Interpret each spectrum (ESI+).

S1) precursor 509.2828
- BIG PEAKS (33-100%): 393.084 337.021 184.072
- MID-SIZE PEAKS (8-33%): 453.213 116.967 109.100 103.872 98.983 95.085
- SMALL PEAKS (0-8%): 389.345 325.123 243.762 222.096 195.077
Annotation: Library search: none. No formula scored well. Small ions: 109.100 C8H13+, 95.085 C7H11+. It comes off at 2.9 min.

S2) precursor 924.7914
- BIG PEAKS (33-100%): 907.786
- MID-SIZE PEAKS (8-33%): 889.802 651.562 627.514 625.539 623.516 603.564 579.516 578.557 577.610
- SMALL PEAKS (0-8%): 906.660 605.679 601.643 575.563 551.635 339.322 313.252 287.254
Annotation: Ion formula probably C59H106NO6+. It comes off at 3.0 min.

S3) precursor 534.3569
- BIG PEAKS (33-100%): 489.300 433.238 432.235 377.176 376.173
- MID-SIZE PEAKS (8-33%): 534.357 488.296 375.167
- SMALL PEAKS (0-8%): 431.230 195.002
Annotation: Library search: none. Ranked ion formulas (unconfirmed): C31H52NO4S+ (score 0.08, explains 49%). Losses from the precursor: C2H7N to 489.300. It comes off at 2.7 min.

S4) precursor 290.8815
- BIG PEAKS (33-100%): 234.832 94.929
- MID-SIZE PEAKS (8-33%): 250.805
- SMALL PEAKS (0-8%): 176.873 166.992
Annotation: Reads as inorganic or metal-containing ion. Estimated probability 0.80. It comes off at 3.3 min.

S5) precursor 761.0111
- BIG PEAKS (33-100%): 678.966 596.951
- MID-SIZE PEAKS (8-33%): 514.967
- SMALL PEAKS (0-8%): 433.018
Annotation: Reads as salt cluster ion (C18H27O18Na10+). This scan alone may not settle the call. Estimated probability 0.84. It comes off at 3.1 min.

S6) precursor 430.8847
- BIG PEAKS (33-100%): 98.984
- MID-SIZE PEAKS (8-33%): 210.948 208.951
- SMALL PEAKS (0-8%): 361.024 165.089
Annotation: Reads as inorganic or metal-containing ion. Estimated probability 0.80. It comes off at 2.1 min.

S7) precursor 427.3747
- BIG PEAKS (33-100%): 129.054 [C6H9O3+] 111.043 [C6H7O2+] 101.059 [C5H9O2+]
- MID-SIZE PEAKS (8-33%): 147.064 [C6H11O4+]
- SMALL PEAKS (0-8%): 397.948 343.971 324.285 313.323 286.920 276.322 269.209 [C16H29O3+ loss of C10H22O] 212.272
Annotation: Likely formula C26H50O4 ([M+H]+, ion C26H51O4+). Class: Fatty Acyls. Estimated probability 0.99. It comes off at 2.4 min.
Candidates for C26H50O4 [M+H]+, with the chance of each: bis(8-methylnonyl) hexanedioate, CC(C)CCCCCCCOC(=O)CCCCC(=O)OCCCCCCCC(C)C (0.21); didecyl hexanedioate, CCCCCCCCCCOC(=O)CCCCC(=O)OCCCCCCCCCC (0.08); bis(5-methyl-2-propan-2-ylhexyl) hexanedioate, CC(C)CCC(COC(=O)CCCCC(=O)OCC(CCC(C)C)C(C)C)C(C)C (0.03); something else (0.68)

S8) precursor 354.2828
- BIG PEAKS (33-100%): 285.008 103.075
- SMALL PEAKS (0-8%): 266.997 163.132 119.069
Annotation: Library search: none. No formula scored well. Small ions: 119.069 C5H11O3+, 103.075 C5H11O2+. It comes off at 2.0 min.

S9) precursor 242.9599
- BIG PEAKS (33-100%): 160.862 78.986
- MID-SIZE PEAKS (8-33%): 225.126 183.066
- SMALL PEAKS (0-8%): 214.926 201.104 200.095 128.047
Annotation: Reads as inorganic or metal-containing ion. This scan alone may not settle the call. Estimated probability 0.78. It comes off at 3.2 min.

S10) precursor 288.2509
- BIG PEAKS (33-100%): 227.199 [C14H27O2+ loss of C2H7NO] 106.086 [C4H12NO2+ loss of C12H22O]
- MID-SIZE PEAKS (8-33%): 288.251 [precursor]
- SMALL PEAKS (0-8%): 270.240 [C16H32NO2+ loss of H2O]
Annotation: [M+H]+ of C16H33NO3; probably Lauryl diethanolamide, CCCCCCCCCCCC(=O)N(CCO)CCO or a near isomer. Class: Fatty Acyls. Estimated probability 0.83. It comes off at 2.9 min.
Candidates for C16H33NO3 [M+H]+, with the chance of each: Lauryl diethanolamide, CCCCCCCCCCCC(=O)N(CCO)CCO (0.43); something else (0.57)

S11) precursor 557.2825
- BIG PEAKS (33-100%): 385.271 [C25H37O3+ loss of C3H9O6P] 311.234 [C22H31O+] 293.224 [C22H29+]
- MID-SIZE PEAKS (8-33%): 557.286 [precursor] 465.238 [C25H38O6P+ loss of C3H8O3] 403.281 [C25H39O4+ loss of C3H7O5P] 367.261 [C25H35O2+ loss of C3H11O7P] 340.290 329.245 [C22H33O2+] 283.240 [C21H31+] 269.224 247.055 [C6H16O8P+] 227.178 [C17H23+] 213.163 [C16H21+] 199.146 [C15H19+] 173.020 [C3H10O6P+] 129.054 [C6H9O3+] 98.984 [H4O4P+]
- SMALL PEAKS (0-8%): 295.241 [C22H31+] 267.210 [C20H27+] 223.145 [C10H24O3P+] 215.177 [C16H23+] 211.148 185.130 171.116 [C13H15+] 159.115 157.101 [C12H13+] 155.010 [C3H8O5P+]
Annotation: Probably LPG 22:6, C28H45O9P, as [M+H]+. Estimated probability 0.84. It comes off at 2.7 min.

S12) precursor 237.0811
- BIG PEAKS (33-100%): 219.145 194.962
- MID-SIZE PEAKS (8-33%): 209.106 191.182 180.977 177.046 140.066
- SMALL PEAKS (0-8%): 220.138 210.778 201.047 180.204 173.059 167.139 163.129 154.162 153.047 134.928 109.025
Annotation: Reads as calcium adduct ion (CaC8H21O3S+). This scan alone may not settle the call. Estimated probability 0.91. It comes off at 2.2 min.

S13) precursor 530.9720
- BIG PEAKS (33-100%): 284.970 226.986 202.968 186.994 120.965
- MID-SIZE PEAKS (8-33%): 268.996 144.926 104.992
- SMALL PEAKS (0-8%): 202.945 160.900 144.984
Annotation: Reads as inorganic or metal-containing ion. Estimated probability 0.80. It comes off at 3.2 min.

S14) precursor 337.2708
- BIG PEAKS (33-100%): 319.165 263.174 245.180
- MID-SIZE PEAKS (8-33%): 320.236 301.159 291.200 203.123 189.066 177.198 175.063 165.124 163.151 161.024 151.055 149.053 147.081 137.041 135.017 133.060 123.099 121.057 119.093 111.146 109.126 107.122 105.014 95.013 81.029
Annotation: Ion formula probably C21H37O3+. Some main peaks are unassigned, so the spectrum may be mixed. It comes off at 2.7 min.

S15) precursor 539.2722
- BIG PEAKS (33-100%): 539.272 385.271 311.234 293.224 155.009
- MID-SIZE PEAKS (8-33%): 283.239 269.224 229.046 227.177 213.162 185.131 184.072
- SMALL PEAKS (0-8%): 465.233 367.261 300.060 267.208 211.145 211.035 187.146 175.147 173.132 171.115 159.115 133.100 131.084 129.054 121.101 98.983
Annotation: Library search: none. No formula scored well. Small ions: 159.115 C12H15+, 133.100 C10H13+, 129.054 C6H9O3+, 121.101 C9H13+. It comes off at 2.8 min.

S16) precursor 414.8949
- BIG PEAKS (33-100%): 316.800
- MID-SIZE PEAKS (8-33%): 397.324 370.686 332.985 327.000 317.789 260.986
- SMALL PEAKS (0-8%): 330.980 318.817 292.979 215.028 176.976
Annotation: Reads as inorganic or metal-containing ion. Estimated probability 0.65. It comes off at 3.4 min.

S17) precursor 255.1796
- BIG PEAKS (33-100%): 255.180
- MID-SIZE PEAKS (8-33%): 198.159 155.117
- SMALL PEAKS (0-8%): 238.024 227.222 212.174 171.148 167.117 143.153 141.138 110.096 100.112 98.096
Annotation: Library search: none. Ranked ion formulas (unconfirmed): C12H23N4O2+ (score 0.49, explains 88%). Losses from the precursor: HNCO to 212.174. Small ions: 167.117 C9H15N2O+, 155.117 C8H15N2O+, 143.153 C8H19N2+, 141.138 C8H17N2+, 100.112 C6H14N+. It comes off at 3.7 min.

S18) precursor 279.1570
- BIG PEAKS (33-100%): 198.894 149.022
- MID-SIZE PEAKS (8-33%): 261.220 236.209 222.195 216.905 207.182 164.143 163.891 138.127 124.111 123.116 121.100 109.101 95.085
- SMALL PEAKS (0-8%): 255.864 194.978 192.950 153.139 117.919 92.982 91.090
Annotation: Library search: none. No formula scored well. Small ions: 124.111 C8H14N+, 123.116 C9H15+, 121.100 C9H13+, 109.101 C8H13+, 95.085 C7H11+. It comes off at 2.4 min.

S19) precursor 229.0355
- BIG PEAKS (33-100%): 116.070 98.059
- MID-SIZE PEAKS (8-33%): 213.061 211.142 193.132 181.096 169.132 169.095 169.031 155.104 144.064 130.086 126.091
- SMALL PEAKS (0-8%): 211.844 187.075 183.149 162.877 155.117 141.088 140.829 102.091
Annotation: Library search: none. No formula scored well. Small ions: 98.059 C5H8NO+. It comes off at 3.6 min.

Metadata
Organism: Mus musculus
Material: lung
Method: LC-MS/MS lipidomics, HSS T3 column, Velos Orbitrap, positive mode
Strain: C57BL/6J
Data set: Lipidomics reveals dramatic lipid compositional changes in the maturing postnatal lung
MassIVE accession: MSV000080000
